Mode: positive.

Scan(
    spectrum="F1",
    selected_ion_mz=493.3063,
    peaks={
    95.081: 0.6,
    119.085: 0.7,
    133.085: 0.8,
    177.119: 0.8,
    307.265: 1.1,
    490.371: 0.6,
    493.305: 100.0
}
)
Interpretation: Tentative composition C30H41N2O4+. This scan alone may not settle the call. Observed at 7.9 min.

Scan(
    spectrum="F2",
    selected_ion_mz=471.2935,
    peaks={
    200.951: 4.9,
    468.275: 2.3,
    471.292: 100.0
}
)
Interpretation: Tentative composition C25H43O8+. This scan alone may not settle the call. Observed at 7.9 min.

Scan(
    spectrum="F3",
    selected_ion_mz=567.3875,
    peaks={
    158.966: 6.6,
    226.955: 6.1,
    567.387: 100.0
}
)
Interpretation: Tentative composition C30H56NaO8+. This scan alone may not settle the call. Observed at 8.1 min.

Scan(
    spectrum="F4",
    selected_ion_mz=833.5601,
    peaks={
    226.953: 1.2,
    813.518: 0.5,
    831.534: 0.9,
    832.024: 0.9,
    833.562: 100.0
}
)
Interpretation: Tentative composition C42H82NaO14+. This ion alone may not settle the call. Observed at 8.3 min.

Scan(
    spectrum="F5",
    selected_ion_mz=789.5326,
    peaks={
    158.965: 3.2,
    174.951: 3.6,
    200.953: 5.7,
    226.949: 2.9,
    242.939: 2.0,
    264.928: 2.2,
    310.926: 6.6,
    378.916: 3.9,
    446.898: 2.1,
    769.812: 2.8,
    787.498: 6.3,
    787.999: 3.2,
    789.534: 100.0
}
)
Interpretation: Tentative composition C40H78NaO13+. This ion alone may not settle the call. Observed at 8.3 min.

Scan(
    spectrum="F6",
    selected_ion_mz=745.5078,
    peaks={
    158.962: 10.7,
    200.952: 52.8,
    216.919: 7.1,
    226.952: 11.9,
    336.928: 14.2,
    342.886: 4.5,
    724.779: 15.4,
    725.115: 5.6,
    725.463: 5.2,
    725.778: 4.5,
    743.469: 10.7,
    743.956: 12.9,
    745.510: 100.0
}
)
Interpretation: Tentative composition C38H74NaO12+. This ion alone may not settle the call. Observed at 8.4 min.

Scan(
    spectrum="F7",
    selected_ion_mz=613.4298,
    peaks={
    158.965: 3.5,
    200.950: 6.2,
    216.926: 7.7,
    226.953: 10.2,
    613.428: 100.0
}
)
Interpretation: Tentative composition C32H62NaO9+. This ion alone may not settle the call. Observed at 8.4 min.

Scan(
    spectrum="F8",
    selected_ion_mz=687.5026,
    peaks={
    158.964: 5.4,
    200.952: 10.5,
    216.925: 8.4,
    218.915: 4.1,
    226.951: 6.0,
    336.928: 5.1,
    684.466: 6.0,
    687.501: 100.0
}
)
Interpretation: Reads as inorganic or metal-containing ion. Confidence 0.80. Observed at 8.7 min.

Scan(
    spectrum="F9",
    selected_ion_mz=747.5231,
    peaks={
    200.952: (3.4, "C2HO11+"),
    216.923: 0.7,
    336.926: 0.6,
    747.523: (100.0, "C38H76NaO12+ precursor")
}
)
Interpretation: Tentative composition C38H76NaO12+. This scan alone may not settle the call. Confidence 0.70. Observed at 8.8 min.
Chance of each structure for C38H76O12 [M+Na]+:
  CCCCCCCCCCCCCCCCCC(=O)OCCOCCOCCOCCOCCOCCOCCOCCOCCOCCO (0.26)
  something else (0.74)

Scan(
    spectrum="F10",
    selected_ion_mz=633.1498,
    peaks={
    158.964: (1.8, "C6H3Cl2N+•"),
    200.952: 0.9,
    223.065: 1.2,
    225.042: (0.9, "C10H10ClN2O2+"),
    226.879: 1.5,
    226.953: 5.0,
    287.007: 1.0,
    294.863: 1.1,
    301.060: 1.1,
    329.243: 1.5,
    355.075: 1.3,
    357.069: 1.7,
    631.470: 2.6,
    633.149: (100.0, "C33H31Cl2N4O3S+ precursor")
}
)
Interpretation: Tentative composition C33H31Cl2N4O3S+. This scan alone may not settle the call. Confidence 0.69. Observed at 8.9 min.
Chance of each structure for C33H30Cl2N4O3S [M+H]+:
  Cc1cc(C)c(C2C(C#N)=C(N)N(c3ccc(Cl)c([N+](=O)[O-])c3)C3=C2C(=O)CC(C)(C)C3)cc1CSc1ccc(Cl)cc1 (0.08)
  Cc1cc(CSc2ccc(Cl)cc2)c(C)c(C2C(C#N)=C(N)N(c3cc([N+](=O)[O-])ccc3Cl)C3=C2C(=O)CC(C)(C)C3)c1 (0.04)
  Cc1cc(C)c(C2C(C#N)=C(N)N(c3cc([N+](=O)[O-])ccc3Cl)C3=C2C(=O)CC(C)(C)C3)cc1CSc1ccc(Cl)cc1 (0.04)
  Cc1cc(C)c(C2C(C#N)=C(N)N(c3ccc(Cl)cc3[N+](=O)[O-])C3=C2C(=O)CC(C)(C)C3)cc1CSc1ccc(Cl)cc1 (0.03)
  Cc1cc(CSc2ccc(Cl)cc2)c(C)c(C2C(C#N)=C(N)N(c3ccc(Cl)c([N+](=O)[O-])c3)C3=C2C(=O)CC(C)(C)C3)c1 (0.03)
  something else (0.78)

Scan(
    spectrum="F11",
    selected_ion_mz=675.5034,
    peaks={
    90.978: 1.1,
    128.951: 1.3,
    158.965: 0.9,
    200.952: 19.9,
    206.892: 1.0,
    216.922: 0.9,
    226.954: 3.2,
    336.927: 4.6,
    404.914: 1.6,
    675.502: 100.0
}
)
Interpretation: Reads as inorganic or metal-containing ion. Confidence 0.80. Observed at 9.0 min.

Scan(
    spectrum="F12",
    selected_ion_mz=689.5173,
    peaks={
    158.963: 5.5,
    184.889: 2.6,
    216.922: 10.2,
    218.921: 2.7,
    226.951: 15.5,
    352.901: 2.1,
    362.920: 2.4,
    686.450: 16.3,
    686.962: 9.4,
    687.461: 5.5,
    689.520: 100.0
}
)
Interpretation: Reads as inorganic or metal-containing ion. Confidence 0.80. Observed at 9.2 min.

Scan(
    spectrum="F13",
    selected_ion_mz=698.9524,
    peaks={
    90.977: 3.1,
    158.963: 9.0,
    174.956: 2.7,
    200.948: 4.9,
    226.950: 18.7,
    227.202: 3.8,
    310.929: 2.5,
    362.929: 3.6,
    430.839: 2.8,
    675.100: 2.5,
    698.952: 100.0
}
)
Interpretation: Reads as inorganic or metal-containing ion. Confidence 0.80. Observed at 9.2 min.

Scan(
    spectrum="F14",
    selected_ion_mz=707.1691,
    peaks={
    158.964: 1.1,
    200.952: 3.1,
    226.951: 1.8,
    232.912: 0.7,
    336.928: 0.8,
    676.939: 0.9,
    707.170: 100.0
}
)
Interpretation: Reads as siloxane background ion. This scan alone may not settle the call. Confidence 0.93. Observed at 9.4 min.

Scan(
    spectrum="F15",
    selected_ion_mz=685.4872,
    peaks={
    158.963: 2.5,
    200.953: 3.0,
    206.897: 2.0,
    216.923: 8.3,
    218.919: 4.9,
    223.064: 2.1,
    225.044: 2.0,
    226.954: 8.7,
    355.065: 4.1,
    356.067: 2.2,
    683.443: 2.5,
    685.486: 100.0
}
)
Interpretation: Reads as siloxane background ion. This scan alone may not settle the call. Confidence 0.92. Observed at 9.4 min.

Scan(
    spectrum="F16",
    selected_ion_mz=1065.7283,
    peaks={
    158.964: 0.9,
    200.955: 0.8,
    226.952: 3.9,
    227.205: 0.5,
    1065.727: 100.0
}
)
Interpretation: Tentative composition C56H105O18+. This ion alone may not settle the call. Observed at 9.5 min.

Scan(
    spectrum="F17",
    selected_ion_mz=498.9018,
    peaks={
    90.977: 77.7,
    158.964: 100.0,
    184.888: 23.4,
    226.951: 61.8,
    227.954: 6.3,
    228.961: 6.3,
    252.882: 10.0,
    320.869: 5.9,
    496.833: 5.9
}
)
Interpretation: Reads as salt cluster ion (C7H3O10F6Na6+). Confidence 0.96. Observed at 9.6 min.

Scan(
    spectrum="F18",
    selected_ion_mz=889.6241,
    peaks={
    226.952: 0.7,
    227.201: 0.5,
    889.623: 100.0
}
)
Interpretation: Tentative composition C46H90NaO14+. This scan alone may not settle the call. Observed at 9.6 min.

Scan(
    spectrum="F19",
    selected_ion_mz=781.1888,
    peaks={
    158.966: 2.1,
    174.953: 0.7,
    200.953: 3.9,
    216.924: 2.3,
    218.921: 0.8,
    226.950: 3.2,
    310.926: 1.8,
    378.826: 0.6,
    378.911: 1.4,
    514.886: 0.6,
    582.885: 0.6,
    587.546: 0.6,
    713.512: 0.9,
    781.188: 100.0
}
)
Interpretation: Reads as siloxane background ion. This scan alone may not settle the call. Confidence 0.93. Observed at 9.8 min.

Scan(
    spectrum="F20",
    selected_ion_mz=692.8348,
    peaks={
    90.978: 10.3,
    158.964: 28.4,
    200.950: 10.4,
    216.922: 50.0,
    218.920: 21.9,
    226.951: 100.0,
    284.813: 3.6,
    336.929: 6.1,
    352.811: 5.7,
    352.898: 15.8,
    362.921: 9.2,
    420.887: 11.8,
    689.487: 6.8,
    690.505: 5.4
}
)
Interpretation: Reads as inorganic or metal-containing ion. Confidence 0.80. Observed at 9.9 min.

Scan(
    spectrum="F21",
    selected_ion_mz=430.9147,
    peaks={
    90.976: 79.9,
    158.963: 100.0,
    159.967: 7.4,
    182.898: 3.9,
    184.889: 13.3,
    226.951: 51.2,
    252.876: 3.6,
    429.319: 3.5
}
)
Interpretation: Reads as salt cluster ion (C6H6O12Na7+). Confidence 0.84. Observed at 10.0 min.

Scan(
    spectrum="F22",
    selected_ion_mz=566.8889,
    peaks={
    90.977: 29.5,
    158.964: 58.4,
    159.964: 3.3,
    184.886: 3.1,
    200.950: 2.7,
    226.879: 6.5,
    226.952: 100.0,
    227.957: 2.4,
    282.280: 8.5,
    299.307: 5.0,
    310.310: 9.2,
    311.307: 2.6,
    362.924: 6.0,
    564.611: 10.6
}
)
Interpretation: Reads as inorganic or metal-containing ion. Confidence 0.80. Observed at 10.0 min.

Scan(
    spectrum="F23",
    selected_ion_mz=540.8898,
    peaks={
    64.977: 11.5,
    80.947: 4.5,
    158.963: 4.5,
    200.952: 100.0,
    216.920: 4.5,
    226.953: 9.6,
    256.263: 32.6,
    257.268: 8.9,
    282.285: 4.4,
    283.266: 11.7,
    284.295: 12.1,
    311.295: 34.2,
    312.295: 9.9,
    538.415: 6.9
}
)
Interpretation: Reads as inorganic or metal-containing ion. Confidence 0.80. Observed at 10.0 min.

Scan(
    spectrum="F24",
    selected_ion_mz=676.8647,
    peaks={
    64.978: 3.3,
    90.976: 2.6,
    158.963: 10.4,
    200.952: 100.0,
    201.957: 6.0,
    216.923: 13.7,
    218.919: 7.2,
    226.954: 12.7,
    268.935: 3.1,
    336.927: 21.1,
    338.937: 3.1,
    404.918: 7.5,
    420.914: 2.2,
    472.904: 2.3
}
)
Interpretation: Reads as inorganic or metal-containing ion. Confidence 0.80. Observed at 10.1 min.

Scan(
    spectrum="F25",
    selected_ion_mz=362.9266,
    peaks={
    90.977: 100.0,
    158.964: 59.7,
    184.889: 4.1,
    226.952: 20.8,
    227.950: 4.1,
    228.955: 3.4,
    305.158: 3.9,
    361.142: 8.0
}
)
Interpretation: Reads as inorganic or metal-containing ion. Confidence 0.80. Observed at 10.2 min.

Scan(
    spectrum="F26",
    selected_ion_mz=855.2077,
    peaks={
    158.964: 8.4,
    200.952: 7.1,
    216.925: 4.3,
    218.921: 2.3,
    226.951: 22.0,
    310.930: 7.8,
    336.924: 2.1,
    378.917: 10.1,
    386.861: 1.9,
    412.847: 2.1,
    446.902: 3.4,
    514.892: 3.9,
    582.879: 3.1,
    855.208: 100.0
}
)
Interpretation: Reads as siloxane background ion. This scan alone may not settle the call. Confidence 0.93. Observed at 10.2 min.

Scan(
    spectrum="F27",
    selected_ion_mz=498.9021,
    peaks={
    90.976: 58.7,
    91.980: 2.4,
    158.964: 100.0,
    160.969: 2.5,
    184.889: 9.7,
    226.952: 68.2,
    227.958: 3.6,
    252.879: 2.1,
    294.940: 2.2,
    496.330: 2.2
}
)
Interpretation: Reads as salt cluster ion (C7H3O10F6Na6+). Confidence 0.96. Observed at 10.3 min.

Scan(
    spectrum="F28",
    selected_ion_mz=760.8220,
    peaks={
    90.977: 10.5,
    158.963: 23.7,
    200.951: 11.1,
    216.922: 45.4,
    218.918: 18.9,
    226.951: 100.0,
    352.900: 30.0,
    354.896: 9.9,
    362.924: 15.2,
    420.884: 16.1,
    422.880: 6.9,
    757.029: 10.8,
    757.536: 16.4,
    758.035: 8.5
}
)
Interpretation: Reads as salt cluster ion (C10H10O20ClNa12+). Confidence 0.61. Observed at 10.3 min.

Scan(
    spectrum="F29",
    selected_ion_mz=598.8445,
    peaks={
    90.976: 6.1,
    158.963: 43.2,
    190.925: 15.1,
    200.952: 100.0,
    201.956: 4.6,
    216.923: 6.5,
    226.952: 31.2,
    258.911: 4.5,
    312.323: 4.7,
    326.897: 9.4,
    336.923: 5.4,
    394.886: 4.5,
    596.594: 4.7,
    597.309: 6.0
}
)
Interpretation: Reads as inorganic or metal-containing ion. Confidence 0.80. Observed at 10.3 min.

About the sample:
Source given for the study: Marine Sediment
MS platform: impact
This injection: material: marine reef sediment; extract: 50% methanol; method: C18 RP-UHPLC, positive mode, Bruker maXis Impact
Study: SEED Sediment Samples Dec 2018
